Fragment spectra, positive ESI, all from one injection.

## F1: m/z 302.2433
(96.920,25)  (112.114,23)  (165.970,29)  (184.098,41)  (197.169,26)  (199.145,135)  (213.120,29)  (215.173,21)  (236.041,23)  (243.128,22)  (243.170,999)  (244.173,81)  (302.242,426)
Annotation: Precursor loses C3H9N to 243.170. Ranked ion formulas (unconfirmed): C15H32N3O3+ 0.20. Retention 0.3 min.

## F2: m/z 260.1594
(75.061,76)  (84.082,346)(C5H10N+)  (86.097,999)(C5H12N+)  (120.078,88)  (126.089,73)  (127.033,85)  (127.052,73)  (129.064,88)  (130.049,252)(C5H8NO3+)  (130.090,252)  (132.102,197)(C6H14NO2+)  (143.119,143)  (145.065,97)(C10H9O+)  (147.050,88)  (147.112,91)(C6H15N2O2+)  (148.065,82)  (153.026,103)  (157.133,73)(C8H17N2O+)  (158.095,100)  (160.858,82)  (166.079,94)  (167.035,100)  (173.090,76)  (196.150,100)  (197.129,121)(C10H17N2O2+)  (200.032,128)  (214.109,109)  (216.086,94)  (218.105,94)  (231.041,79)  (242.105,109)  (242.149,118)(C11H20N3O3+)  (243.150,76)  (252.152,112)  (253.107,103)  (260.162,316)(precursor)
Annotation: Ion formula probably C11H22N3O4+. Another ion of the same compound would help confirm this. Confidence 0.75. Retention 0.5 min.

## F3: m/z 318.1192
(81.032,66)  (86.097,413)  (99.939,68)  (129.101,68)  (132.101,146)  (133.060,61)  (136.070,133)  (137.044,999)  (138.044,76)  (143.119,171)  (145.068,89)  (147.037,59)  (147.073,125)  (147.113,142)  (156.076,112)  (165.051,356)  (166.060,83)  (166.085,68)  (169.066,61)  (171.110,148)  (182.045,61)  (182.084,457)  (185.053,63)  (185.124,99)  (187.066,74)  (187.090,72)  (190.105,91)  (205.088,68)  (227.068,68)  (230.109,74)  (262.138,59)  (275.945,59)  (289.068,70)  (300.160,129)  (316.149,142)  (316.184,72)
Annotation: Low-mass fragments fit 156.076 C6H10N3O2+, 147.113 C6H15N2O2+, 86.097 C5H12N+. Retention 0.5 min.

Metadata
Sample origin: Mus musculus
MS platform: Bruker impact HD (Q-TOF)
Preparation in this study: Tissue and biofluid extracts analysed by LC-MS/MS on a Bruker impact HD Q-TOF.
Sample metadata: time: embryonic day 17.5; treatment: saline (vehicle control)
Study: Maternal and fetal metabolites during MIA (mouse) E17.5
